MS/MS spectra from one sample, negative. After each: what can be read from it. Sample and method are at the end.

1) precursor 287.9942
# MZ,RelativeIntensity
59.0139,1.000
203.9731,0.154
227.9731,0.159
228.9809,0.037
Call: Precursor loses C2H4O2 to 227.9731. Ranked ion formulas (unconfirmed): C8H8N3O5P2- (score 0.68, explains 100%); C6H11NO8PS- (score 0.17, explains 100%). If right, neutral C8H9N3O5P2, [M-H]-. Assuming C8H8N3O5P2-: assigned ions: 227.9731 C6H4N3O3P2-, 203.9731 C4H4N3O3P2-, 59.0139 C2H3O2-. RT = 13.2 min Collision energy 30.

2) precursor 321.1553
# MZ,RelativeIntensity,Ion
50.9562,0.708,
59.0139,0.825,C2H3O2-
89.9649,0.753,
97.0660,1.000,C6H9O-
Call: Best ion formula, uncertain: C14H25O8-. RT = 13.2 min Collision energy 30.

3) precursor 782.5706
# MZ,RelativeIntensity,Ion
150.8784,0.069,
168.0433,0.084,C4H11NO4P-
269.2505,0.319,
279.2327,1.000,C18H31O2-
293.2501,0.169,
295.2637,0.524,C19H35O2-
305.2478,0.671,C20H33O2-
307.2672,0.081,
346.0404,0.069,
638.5272,0.077,C38H73NO4P- loss of C6H8O4
782.5779,0.088,C44H81NO8P- (precursor)
Call: Likely formula C44H82NO8P ([M-H]-, ion C44H81NO8P-). RT = 13.2 min Collision energy 30.

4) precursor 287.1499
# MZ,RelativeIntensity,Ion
57.0348,0.052,C3H5O-
59.0138,1.000,C2H3O2-
66.9158,0.046,
87.0086,0.051,C3H3O3-
99.0447,0.054,C5H7O2- loss of C9H16O4
121.8814,0.054,
185.9642,0.061,
203.9721,0.062,
227.9745,0.158,
Call: Best ion formula, uncertain: C14H23O6-. The spectrum may be mixed. RT = 13.2 min Collision energy 30.

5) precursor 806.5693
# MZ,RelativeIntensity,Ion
139.8644,0.053,
168.0435,0.060,C4H11NO4P-
259.2423,0.059,C19H31-
295.2643,0.504,C19H35O2-
297.2823,0.086,
301.2176,0.130,C20H29O2-
303.2335,1.000,C20H31O2-
806.5788,0.129,C46H81NO8P- (precursor)
Call: Likely the lipid PC 38:5 (C46H82NO8P, [M-H]-). RT = 13.2 min Collision energy 30.

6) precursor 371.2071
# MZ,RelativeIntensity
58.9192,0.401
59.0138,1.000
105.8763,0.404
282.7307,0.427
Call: Best ion formula, uncertain: C19H31O7-. Some main peaks are unassigned, so the spectrum may be mixed. The spectrum may be mixed. RT = 13.2 min Collision energy 30.

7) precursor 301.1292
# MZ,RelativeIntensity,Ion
59.0138,1.000,C2H3O2-
87.0093,0.459,C3H3O3-
87.0450,0.380,C4H7O2-
94.9002,0.318,
113.0606,0.318,C6H9O2- loss of C8H12O5
239.1590,0.286,
Call: Best ion formula, uncertain: C14H21O7-. The spectrum may be mixed. RT = 13.2 min Collision energy 30.

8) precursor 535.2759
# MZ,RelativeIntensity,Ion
59.0138,0.958,C2H3O2-
97.0660,1.000,C6H9O-
162.8618,0.600,
199.1221,0.629,
475.6786,0.647,
Call: Best ion formula, uncertain: C25H43O12-. Another ion of the same compound would help confirm this. RT = 13.2 min Collision energy 30.

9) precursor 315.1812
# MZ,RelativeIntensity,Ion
59.0138,1.000,C2H3O2-
71.0963,0.176,
87.0090,0.441,C3H3O3-
195.1797,0.162,
315.1825,0.235,C16H27O6- (precursor)
Call: Best ion formula, uncertain: C16H27O6-. The spectrum may be mixed. RT = 13.2 min Collision energy 30.

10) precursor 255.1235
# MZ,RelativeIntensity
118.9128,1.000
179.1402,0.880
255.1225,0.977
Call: Best ion formula, uncertain: C13H19O5-. This scan alone may not settle the call. The spectrum may be mixed. RT = 13.2 min Collision energy 30.

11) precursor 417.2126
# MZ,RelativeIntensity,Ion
59.0138,1.000,C2H3O2-
87.0090,0.229,C3H3O3-
137.0940,0.122,
214.0601,0.106,
295.7293,0.124,
377.8982,0.133,
Call: Best ion formula, uncertain: C20H33O9-. RT = 13.2 min Collision energy 30.

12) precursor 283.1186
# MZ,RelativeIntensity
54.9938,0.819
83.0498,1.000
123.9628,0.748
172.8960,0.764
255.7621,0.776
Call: Composition C14H19O6-; not identified further. This scan alone may not settle the call. The spectrum may be mixed. RT = 13.2 min Collision energy 30.

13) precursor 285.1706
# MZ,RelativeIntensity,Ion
52.9369,0.347,
59.0139,1.000,C2H3O2-
87.0090,0.390,C3H3O3- loss of C12H22O2
285.1727,0.468,C15H25O5- (precursor)
Call: Best ion formula, uncertain: C15H25O5-. The spectrum may be mixed. RT = 13.2 min Collision energy 30.

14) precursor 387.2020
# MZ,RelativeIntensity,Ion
59.0138,1.000,C2H3O2-
117.9539,0.195,
192.1260,0.170,
196.2090,0.177,
Call: Best ion formula, uncertain: C19H31O8-. The spectrum may be mixed. RT = 13.2 min Collision energy 30.

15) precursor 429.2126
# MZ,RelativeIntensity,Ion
57.9453,0.262,
59.0138,1.000,C2H3O2-
61.8865,0.254,
97.0664,0.331,C6H9O-
407.0862,0.318,
Call: Best ion formula, uncertain: C21H33O9-. The spectrum may be mixed. RT = 13.2 min Collision energy 30.

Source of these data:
Organism or sample type: Caenorhabditis elegans
Instrument: Thermo Orbitrap ID-X Tribrid
Sample: genotype: wild type; material: whole worms (day 1 adults); medium: NGM plates with OP50, 51 mM NaCl; time: day 1 adult; method: negative mode lipidomics, C18; chromatography: Reversed phase; Thermo Accucore Vanquish C18+ UHPLC (100 x 2.1mm, 1.5um)
Title: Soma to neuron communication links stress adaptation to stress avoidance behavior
